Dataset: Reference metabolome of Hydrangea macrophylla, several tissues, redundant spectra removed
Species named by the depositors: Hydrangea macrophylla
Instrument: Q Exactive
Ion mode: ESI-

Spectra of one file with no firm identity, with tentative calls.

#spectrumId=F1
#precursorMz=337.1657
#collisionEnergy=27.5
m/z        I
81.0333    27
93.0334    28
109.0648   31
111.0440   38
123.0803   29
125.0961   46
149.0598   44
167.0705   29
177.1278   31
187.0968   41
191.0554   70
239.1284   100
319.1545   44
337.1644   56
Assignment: No annotation.

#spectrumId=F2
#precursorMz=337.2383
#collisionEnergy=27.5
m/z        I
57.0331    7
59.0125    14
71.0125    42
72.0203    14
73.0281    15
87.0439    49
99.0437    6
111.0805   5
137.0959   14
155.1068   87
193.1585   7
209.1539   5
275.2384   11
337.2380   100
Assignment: C20H33O4-; most likely C20H34O4 as [M-H]-. No structure assigned.

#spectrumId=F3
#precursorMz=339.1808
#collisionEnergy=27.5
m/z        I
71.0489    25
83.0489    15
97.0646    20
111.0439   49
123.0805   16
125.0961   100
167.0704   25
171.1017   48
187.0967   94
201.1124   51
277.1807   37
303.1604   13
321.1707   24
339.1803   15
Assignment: The ion is C18H27O6-.

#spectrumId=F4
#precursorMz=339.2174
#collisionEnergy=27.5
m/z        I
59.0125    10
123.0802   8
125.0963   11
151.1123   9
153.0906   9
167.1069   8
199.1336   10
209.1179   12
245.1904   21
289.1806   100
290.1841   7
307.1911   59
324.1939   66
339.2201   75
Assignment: C19H31O5-; most likely C19H32O5 as [M-H]-. No structure assigned.

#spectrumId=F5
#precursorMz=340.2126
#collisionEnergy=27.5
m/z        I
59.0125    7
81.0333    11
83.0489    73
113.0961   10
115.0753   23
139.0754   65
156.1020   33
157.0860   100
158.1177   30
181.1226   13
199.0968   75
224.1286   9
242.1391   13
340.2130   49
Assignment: C18H30NO5-; most likely C18H31NO5 as [M-H]-. No structure assigned.

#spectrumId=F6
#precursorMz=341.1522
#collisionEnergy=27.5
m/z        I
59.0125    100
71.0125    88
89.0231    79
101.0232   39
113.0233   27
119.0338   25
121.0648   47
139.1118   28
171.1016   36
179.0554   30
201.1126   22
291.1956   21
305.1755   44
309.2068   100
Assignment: Losses from the precursor: HCl to 305.1755.

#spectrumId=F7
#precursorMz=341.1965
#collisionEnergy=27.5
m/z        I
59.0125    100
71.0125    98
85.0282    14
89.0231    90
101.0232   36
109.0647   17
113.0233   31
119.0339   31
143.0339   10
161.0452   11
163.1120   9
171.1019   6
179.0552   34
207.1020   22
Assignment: C18H29O6-; most likely C18H30O6 as [M-H]-. No structure assigned.

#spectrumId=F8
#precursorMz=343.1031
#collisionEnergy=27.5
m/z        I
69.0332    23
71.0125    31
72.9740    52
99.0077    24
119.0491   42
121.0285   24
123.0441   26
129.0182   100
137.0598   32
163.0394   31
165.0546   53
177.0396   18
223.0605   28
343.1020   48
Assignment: Losses from the precursor: C6H12O6 to 163.0394.

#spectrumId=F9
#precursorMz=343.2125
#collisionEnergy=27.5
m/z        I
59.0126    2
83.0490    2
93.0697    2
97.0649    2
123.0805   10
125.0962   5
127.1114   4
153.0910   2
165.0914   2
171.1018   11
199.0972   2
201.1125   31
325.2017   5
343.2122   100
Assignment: The ion is C18H31O6-.

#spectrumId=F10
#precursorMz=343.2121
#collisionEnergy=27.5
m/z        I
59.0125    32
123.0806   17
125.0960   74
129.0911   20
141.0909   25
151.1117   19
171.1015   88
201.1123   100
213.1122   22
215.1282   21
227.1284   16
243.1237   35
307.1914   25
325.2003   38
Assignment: The ion is C18H31O6-.

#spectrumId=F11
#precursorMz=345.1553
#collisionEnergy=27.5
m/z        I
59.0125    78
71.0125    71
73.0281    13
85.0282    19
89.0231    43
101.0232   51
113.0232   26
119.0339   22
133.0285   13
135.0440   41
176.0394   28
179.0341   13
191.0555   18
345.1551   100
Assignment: Best ion formula, uncertain: C16H25O8-. The call may need more than this one scan.

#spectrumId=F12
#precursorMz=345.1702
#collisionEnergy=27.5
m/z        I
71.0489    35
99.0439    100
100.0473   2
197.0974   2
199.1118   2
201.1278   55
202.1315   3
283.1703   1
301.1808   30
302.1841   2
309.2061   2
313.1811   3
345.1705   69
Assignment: C20H25O5-; most likely C20H26O5 as [M-H]-. No structure assigned.

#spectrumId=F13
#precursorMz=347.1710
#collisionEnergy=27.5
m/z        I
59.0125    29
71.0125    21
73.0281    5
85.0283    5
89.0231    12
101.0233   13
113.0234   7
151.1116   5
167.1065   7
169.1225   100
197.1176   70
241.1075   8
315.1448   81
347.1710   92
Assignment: C16H27O8-; most likely C16H28O8 as [M-H]-. No structure assigned.

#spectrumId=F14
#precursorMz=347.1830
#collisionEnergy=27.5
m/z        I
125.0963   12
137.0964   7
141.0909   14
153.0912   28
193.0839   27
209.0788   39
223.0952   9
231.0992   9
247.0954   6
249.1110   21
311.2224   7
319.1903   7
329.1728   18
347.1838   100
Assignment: Losses from the precursor: H2O to 329.1728.

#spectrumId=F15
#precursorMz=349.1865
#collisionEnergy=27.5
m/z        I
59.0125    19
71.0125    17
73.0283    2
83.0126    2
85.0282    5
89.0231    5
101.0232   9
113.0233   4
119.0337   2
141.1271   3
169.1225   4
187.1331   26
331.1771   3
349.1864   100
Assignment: Losses from the precursor: H2O to 331.1771, C6H10O5 to 187.1331, C6H12O6 to 169.1225.

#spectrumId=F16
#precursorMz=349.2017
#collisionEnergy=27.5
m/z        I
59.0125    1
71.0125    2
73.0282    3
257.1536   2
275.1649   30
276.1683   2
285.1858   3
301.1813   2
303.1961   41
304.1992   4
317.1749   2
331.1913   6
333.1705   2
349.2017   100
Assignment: The ion is C20H29O5-.

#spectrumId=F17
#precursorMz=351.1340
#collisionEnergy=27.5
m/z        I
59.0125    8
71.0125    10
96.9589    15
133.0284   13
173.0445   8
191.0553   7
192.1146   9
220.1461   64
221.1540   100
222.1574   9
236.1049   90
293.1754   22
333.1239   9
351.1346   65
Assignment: No annotation.

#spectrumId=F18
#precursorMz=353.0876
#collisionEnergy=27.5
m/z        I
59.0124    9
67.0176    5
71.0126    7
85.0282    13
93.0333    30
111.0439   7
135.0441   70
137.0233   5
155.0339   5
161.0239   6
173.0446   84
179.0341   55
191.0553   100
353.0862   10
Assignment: Best ion formula, uncertain: C16H17O9-. The call may need more than this one scan.

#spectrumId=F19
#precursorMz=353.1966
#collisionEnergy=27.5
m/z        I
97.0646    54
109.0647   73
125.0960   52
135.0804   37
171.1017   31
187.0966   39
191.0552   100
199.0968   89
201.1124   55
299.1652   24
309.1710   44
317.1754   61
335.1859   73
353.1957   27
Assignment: C19H29O6-; most likely C19H30O6 as [M-H]-. No structure assigned.

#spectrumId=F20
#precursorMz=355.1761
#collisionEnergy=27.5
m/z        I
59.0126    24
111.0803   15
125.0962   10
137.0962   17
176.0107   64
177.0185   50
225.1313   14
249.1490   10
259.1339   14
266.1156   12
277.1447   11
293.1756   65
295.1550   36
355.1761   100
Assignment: Losses from the precursor: C2H4O2 to 295.1550.

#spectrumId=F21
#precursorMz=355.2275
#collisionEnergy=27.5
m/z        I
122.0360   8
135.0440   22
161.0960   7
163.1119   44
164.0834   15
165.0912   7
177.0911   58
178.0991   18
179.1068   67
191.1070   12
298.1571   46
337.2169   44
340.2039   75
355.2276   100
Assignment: Losses from the precursor: H2O to 337.2169. Fragments with one fitting formula: 122.0360 C5H4N3O-.

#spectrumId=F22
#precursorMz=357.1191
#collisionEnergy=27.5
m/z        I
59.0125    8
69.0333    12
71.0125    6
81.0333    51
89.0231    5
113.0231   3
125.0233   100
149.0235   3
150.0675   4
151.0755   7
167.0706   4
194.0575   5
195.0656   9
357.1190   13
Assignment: The ion is C16H21O9-.

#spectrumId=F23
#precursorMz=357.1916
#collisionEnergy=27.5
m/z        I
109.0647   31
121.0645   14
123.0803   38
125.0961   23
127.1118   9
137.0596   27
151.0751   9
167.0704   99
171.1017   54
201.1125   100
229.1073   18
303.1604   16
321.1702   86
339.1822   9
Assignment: Losses from the precursor: 2 H2O to 321.1702, 3 H2O to 303.1604.

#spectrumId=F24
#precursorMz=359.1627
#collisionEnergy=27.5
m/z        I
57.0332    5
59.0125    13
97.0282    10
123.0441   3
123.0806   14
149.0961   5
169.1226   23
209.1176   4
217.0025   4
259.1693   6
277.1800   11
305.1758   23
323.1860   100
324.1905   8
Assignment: C18H28ClO5-; most likely C18H28O5 as [M+Cl]-. No structure assigned.

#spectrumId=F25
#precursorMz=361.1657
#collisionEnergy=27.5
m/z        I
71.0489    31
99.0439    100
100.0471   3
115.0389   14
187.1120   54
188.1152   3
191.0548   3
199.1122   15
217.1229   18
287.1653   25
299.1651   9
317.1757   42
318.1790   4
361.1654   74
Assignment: C20H25O6-; most likely C20H26O6 as [M-H]-. No structure assigned.

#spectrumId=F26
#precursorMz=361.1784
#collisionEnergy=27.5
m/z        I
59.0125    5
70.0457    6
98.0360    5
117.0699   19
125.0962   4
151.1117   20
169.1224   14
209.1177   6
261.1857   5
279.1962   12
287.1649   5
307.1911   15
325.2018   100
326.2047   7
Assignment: The ion is C18H30ClO5-.

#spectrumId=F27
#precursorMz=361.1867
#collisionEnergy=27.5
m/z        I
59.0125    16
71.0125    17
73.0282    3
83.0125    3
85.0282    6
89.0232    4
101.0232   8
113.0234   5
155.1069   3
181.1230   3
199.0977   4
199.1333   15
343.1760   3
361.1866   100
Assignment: Losses from the precursor: H2O to 343.1760, C6H10O5 to 199.1333, C6H12O6 to 181.1230.

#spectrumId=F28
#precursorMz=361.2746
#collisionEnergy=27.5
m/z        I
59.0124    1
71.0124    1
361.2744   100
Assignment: Best ion formula, uncertain: C23H37O3-.

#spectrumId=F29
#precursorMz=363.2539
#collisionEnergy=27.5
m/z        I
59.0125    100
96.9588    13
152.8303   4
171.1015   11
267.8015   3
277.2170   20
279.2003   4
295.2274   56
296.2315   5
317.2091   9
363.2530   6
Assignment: The ion is C22H35O4-.
